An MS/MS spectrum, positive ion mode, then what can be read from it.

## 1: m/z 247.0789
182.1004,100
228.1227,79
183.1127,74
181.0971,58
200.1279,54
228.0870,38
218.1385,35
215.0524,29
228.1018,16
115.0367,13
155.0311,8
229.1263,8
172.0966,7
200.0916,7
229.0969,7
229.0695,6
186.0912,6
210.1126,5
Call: No formula scored well. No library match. Observed at 1.2 min.

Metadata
Species named by the depositors: Bacteria
Acquired on: LTQ Orbitrap
Material: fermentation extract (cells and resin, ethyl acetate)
Strain: isolate KP136
Method: LTQ Orbitrap positive mode
Medium: ISP-2 broth with sea salt
Dataset: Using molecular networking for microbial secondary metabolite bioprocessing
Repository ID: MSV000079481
